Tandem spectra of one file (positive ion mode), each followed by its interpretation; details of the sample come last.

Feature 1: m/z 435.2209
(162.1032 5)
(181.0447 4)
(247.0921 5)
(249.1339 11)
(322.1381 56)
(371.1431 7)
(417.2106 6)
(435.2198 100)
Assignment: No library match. Formula candidates: C19H32N4NaO6+ (score 0.19, explains 96%). Mass differences fit H2O to 417.2106. Retention 846 s.

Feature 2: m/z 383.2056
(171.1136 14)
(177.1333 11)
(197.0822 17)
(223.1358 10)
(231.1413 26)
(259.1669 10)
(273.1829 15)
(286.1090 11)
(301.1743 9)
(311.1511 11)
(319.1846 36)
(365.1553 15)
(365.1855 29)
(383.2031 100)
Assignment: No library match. Formula: undetermined. Retention 847 s.

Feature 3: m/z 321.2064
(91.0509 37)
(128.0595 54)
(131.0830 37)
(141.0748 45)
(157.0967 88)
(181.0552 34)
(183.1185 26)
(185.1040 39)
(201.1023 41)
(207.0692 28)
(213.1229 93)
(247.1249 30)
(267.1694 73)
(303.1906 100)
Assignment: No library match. Formula: undetermined. Retention 849 s.

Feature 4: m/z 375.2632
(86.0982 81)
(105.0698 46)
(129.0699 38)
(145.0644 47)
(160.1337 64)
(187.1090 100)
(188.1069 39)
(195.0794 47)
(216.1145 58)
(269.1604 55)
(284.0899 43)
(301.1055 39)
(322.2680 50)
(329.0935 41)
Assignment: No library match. Formula: undetermined. Fragments with one fitting formula: 129.0699 C10H9+, 105.0698 C8H9+. Retention 849 s.

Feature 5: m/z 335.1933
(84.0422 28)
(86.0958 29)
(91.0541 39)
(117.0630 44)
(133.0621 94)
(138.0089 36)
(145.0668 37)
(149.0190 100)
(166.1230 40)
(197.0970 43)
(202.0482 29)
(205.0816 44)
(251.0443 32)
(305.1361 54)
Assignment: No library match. Formula: undetermined. Fragments with one fitting formula: 91.0541 C7H7+, 86.0958 C5H12N+. Retention 851 s.

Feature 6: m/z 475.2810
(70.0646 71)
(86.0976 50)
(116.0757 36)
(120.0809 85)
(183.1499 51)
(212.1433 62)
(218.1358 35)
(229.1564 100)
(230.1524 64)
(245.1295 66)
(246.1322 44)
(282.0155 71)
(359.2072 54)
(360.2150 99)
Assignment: Ion formula probably C25H37N4O5+. What was isolated is the M+2 isotope of that ion. Confidence 0.68. Retention 853 s.

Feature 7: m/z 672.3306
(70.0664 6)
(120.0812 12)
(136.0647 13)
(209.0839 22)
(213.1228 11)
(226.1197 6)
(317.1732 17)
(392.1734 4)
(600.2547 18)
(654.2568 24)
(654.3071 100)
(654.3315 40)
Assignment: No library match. Formula: undetermined. Fragments with one fitting formula: 120.0812 C8H10N+, 70.0664 C4H8N+. Retention 853 s.

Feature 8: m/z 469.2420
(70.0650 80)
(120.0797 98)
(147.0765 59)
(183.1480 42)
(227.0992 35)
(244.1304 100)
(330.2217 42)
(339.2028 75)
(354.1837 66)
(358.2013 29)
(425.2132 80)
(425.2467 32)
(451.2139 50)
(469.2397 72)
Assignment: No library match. Formula: undetermined. Fragments with one fitting formula: 70.0650 C4H8N+. Retention 856 s.

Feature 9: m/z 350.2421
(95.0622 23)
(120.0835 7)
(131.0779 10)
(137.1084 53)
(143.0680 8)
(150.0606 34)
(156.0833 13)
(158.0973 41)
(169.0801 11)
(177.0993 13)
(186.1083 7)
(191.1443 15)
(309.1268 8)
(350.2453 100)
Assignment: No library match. Formula: undetermined. Fragments with one fitting formula: 158.0973 C11H12N+, 137.1084 C8H13N2+. Retention 858 s.

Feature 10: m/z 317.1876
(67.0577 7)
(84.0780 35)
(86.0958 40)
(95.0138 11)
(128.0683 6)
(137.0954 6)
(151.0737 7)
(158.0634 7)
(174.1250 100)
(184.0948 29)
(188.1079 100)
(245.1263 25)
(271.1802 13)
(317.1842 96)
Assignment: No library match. Formula candidates: C18H25N2O3+ (score 0.40, explains 55%). Fragments with one fitting formula: 95.0138 C5H3O2+, 86.0958 C5H12N+. Retention 859 s.

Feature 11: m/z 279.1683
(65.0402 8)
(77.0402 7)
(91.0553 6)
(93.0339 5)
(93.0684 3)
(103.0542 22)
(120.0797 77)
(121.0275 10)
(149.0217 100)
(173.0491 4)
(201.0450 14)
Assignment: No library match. Formula: undetermined. Fragments with one fitting formula: 103.0542 C8H7+. Retention 860 s.

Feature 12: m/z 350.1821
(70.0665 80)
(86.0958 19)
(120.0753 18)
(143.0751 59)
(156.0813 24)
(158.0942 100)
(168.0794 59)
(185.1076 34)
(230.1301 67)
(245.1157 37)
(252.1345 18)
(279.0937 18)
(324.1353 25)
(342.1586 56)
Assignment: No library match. Formula: undetermined. Fragments with one fitting formula: 156.0813 C11H10N+, 86.0958 C5H12N+. Retention 860 s.

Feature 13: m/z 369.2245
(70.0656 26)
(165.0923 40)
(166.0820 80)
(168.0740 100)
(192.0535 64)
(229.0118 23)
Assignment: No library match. Formula: undetermined. Fragments with one fitting formula: 165.0923 C10H13O2+, 70.0656 C4H8N+. Retention 860 s.

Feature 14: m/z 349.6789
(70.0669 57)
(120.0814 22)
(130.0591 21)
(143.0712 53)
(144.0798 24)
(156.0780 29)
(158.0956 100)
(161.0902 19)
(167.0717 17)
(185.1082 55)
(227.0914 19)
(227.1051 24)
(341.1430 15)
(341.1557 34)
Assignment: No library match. Formula: undetermined. Fragments with one fitting formula: 143.0712 C7H11O3+, 120.0814 C8H10N+. Retention 861 s.

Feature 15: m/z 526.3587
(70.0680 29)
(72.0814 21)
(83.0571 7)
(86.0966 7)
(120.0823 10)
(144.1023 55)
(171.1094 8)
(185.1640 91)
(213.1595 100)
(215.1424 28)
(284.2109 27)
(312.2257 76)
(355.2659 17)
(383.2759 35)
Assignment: Likely formula C26H47N5O6 ([M+H]+, ion C26H48N5O6+). Confidence 0.74. Retention 862 s.
Chance of each structure for C26H47N5O6 [M+H]+: CC(C)CC(N)C(=O)NC(C(=O)NC(C(=O)N1CCCC1C(=O)NC(C(=O)O)C(C)C)C(C)C)C(C)C (in silico) (0.14); none of these (0.86)
Annotated peaks: m/z 312.2257 C11H30N5O5+; m/z 284.2109 C18H26N3+; m/z 215.1424 C15H19O+; m/z 213.1595 C11H21N2O2+; m/z 144.1023 C7H14NO2+; m/z 86.0966 C5H12N+; m/z 72.0814 C4H10N+

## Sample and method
Source given for the study: vinegar
Mass spectrometer: Agilent 5977B,  TripleTOF5600
Material: commercial vinegar
Title: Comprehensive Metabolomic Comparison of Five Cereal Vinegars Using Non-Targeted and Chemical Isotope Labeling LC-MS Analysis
